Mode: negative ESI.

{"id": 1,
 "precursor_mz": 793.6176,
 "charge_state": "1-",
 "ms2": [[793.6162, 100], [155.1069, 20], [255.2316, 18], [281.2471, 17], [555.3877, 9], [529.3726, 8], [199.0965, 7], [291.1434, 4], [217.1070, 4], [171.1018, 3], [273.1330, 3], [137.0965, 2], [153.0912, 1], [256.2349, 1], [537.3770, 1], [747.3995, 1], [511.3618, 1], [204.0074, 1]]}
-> Tentative composition C47H85O9-. RT 405 s. Collision energy 35.
Peak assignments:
  m/z 793.6162 precursor
  m/z 555.3877 C31H55O8-
  m/z 529.3726 C29H53O8-
  m/z 291.1434 C13H23O7-
  m/z 281.2471 C18H33O2-
  m/z 273.1330 C13H21O6-
  m/z 255.2316 C16H31O2-
  m/z 217.1070 C10H17O5-
  m/z 199.0965 C10H15O4-
  m/z 171.1018 C9H15O3-
  m/z 155.1069 C9H15O2-
  m/z 153.0912 C9H13O2-
  m/z 137.0965 C9H13O-

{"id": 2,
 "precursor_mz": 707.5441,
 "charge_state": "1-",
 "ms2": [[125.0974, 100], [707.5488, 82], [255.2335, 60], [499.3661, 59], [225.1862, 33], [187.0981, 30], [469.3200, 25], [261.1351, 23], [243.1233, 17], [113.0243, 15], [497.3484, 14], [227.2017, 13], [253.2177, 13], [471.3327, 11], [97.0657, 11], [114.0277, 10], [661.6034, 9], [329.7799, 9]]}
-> Tentative composition C42H75O8-. RT 403 s. Collision energy 35.
Peak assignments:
  m/z 707.5488 precursor
  m/z 499.3661 C28H51O7-
  m/z 497.3484 C28H49O7-
  m/z 471.3327 C26H47O7-
  m/z 261.1351 C12H21O6-
  m/z 255.2335 C16H31O2-
  m/z 253.2177 C16H29O2-
  m/z 243.1233 C12H19O5-
  m/z 227.2017 C14H27O2-
  m/z 225.1862 C14H25O2-
  m/z 187.0981 C9H15O4-
  m/z 125.0974 C8H13O-
  m/z 113.0243 C5H5O3-
  m/z 97.0657 C6H9O-

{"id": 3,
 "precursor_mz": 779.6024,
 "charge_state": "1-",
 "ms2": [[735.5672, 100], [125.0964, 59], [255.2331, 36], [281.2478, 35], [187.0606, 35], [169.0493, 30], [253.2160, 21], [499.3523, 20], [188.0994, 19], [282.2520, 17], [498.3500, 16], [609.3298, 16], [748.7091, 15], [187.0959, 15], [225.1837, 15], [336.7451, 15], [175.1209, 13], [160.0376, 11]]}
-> Tentative composition C46H83O9-. A better scan would help confirm this. RT 404 s. Collision energy 35.
Peak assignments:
  m/z 281.2478 C18H33O2-
  m/z 255.2331 C16H31O2-
  m/z 253.2160 C16H29O2-
  m/z 225.1837 C14H25O2-
  m/z 187.0959 C9H15O4-
  m/z 187.0606 C8H11O5-
  m/z 169.0493 C8H9O4-
  m/z 125.0964 C8H13O-

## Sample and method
Species: Homo sapiens
Acquired on: Obitrap ID-X Tribrid
Decomposition stage: Fresh
Time: 2-10 days (fresh, pre-placement)
Clinical group: deceased body donor
Method: HILIC, negative ESI, metabolomics
Material: tibial bone
Data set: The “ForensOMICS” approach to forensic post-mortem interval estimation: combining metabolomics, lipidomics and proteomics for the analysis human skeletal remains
